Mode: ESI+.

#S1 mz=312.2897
Tall | 294.279 [C19H36NO+] / 91.054 [C7H7+] / 86.060 [C4H8NO+]
Medium | 295.283 / 271.917 / 266.912 / 264.269 [C18H34N+] / 248.900 / 149.024 / 147.117 [C11H15+] / 133.101 [C10H13+] / 119.086 [C9H11+] / 109.101 [C8H13+] / 107.086 [C8H11+] / 97.101 [C7H13+] / 95.086 [C7H11+] / 84.960 / 83.086 [C6H11+] / 81.070 [C6H9+] / 69.070 [C5H9+] / 67.054 [C5H7+] / 57.070 [C4H9+]
Short | 238.916 / 192.911 / 135.117 [C10H15+] / 105.070 [C8H9+] / 79.054 [C6H7+] / 55.055 [C4H7+]
Call: A weak lead: SPB 19:2;O2, C19H37NO2, [M+H]+. Retention 6.0 min.

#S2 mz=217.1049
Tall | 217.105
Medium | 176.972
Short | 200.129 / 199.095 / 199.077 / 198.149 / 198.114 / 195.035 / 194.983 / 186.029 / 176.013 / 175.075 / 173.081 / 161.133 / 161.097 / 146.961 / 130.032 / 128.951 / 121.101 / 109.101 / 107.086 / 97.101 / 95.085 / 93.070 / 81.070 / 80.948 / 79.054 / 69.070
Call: Losses from the precursor: H2O to 199.095. Low-mass fragments fit 173.081 C8H13O4+, 107.086 C8H11+, 93.070 C7H9+, 81.070 C6H9+, 79.054 C6H7+. Formula: undetermined. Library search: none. Retention 6.1 min.

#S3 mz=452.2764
Tall | 452.277 [precursor]
Medium | 434.267 [C26H37NNaO3+] / 412.158 / 236.090 [C10H15NNaO4+] / 163.133 [C8H19O3+] / 155.071 [C8H11O3+] / 145.123 [C8H17O2+] / 89.060
Short | 435.327 / 435.267 / 327.952 / 317.196 [C17H28NNaO3+•] / 271.142 / 210.186 [C13H24NO+] / 207.177 / 169.926 / 137.054 / 97.101 [C7H13+] / 95.085 [C7H11+] / 57.070 [C4H9+]
Call: Tentatively Antibiotic PF 1052, CCC(C)C1C(=O)C(=C(O)C2C3C(C)CC(C)CC3C=CC2C2(C)OC2C)C(=O)N1C or a related isomer (C26H39NO4, [M+Na]+). Retention 6.1 min.
Possible structures for C26H39NO4 [M+Na]+ (probability): 0.58 Antibiotic PF 1052, CCC(C)C1C(=O)C(=C(O)C2C3C(C)CC(C)CC3C=CC2C2(C)OC2C)C(=O)N1C; 0.06 Myceliothermophin F, CC=C(C)C1C(C)=CC2(C)CC(C)(O)CCC2C1C(=O)C1=CC(O)(CC(C)C)NC1=O; 0.05 C=C(C(C)O)C1C=CC2CC(C)CC(C)C2C1C(O)=C1C(=O)C(C(C)CC)N(C)C1=O; 0.03 CC=C(C)C1C(C)=CC2(C)CC(C)CCC2C1C(=O)C1=CC(O)(CC(C)CO)NC1=O (in silico); 0.28 something else

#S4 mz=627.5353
Tall | 627.534 [precursor] / 341.305 [C21H41O3+] / 95.086 [C7H11+] / 91.054 [C7H7+] / 81.070 [C6H9+] / 71.086 [C5H11+] / 67.054 [C5H7+] / 57.070 [C4H9+]
Medium | 203.179 [C15H23+] / 133.102 [C10H13+] / 123.117 [C9H15+] / 119.086 [C9H11+] / 109.101 [C8H13+] / 105.070 [C8H9+] / 97.101 [C7H13+] / 93.070 [C7H9+] / 85.101 [C6H13+] / 83.086 [C6H11+] / 79.054 [C6H7+] / 69.070 [C5H9+] / 55.055 [C4H7+]
Short | 342.308 / 184.074 / 157.101 [C12H13+] / 147.117 [C11H15+] / 135.117 [C10H15+] / 131.086 [C10H11+] / 117.070 [C9H9+]
Call: Best ion formula, uncertain: C41H71O4+. Retention 6.1 min.

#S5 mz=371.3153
Tall | 147.065 [C6H11O4+] / 129.055 [C6H9O3+] / 111.044 [C6H7O2+]
Medium | 354.242 / 268.264 / 200.092 / 196.097 / 156.102 / 101.060 [C5H9O2+] / 97.101 [C7H13+] / 89.060 / 73.028 [C3H5O2+] / 71.086 [C5H11+] / 57.070 [C4H9+]
Short | 356.209 / 301.106 / 242.076 / 229.195 / 217.120 / 214.107 / 178.086 / 177.052 / 175.148 [C13H19+] / 173.133 [C13H17+] / 121.101 [C9H13+] / 107.085 [C8H11+] / 95.086 [C7H11+] / 90.977
Call: [M+H]+ of C22H42O4, probably Di(2-ethylhexyl) adipate, CCCCC(CC)COC(=O)CCCCC(=O)OCC(CC)CCCC. Retention 6.1 min.
Possible structures for C22H42O4 [M+H]+ (probability): 0.83 Di(2-ethylhexyl) adipate, CCCCC(CC)COC(=O)CCCCC(=O)OCC(CC)CCCC; 0.17 something else

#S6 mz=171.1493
Tall | 171.149 [precursor] / 89.071 [C3H9N2O+]
Medium | 72.044 [C3H6NO+]
Short | 148.977 / 88.953 / 83.086 [C6H11+] / 55.055 [C4H7+]
Call: [M+H]+ of C9H18N2O; best candidate, uncertain: 3-Cyclohexyl-1,1-dimethylurea, CN(C)C(=O)NC1CCCCC1. Retention 6.1 min.
Possible structures for C9H18N2O [M+H]+ (probability): 0.64 3-Cyclohexyl-1,1-dimethylurea, CN(C)C(=O)NC1CCCCC1; 0.36 something else

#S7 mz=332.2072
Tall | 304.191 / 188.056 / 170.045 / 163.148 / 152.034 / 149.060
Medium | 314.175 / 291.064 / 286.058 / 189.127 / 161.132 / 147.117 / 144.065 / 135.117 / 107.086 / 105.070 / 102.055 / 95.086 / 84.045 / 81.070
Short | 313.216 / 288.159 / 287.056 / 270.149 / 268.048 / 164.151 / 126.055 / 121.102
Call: Low-mass fragments fit 163.148 C12H19+, 144.065 C6H10NO3+, 135.117 C10H15+, 126.055 C6H8NO2+, 121.102 C9H13+, 107.086 C8H11+, 105.070 C8H9+, 102.055 C4H8NO2+, 95.086 C7H11+, 84.045 C4H6NO+, 81.070 C6H9+. Formula: undetermined. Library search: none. Retention 6.2 min.

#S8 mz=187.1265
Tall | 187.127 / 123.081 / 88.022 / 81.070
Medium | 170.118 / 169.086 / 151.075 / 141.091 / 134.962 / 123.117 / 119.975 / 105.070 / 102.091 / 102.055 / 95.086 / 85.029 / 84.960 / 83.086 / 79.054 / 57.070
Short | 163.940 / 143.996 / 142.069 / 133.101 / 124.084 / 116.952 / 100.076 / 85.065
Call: Best ion formula, uncertain: C9H19N2S+. Retention 6.2 min.

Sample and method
Mass spectrometer: Q Exactive
Sample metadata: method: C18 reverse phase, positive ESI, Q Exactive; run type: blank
Dataset: Chemical and Genetic Fungal Diversity
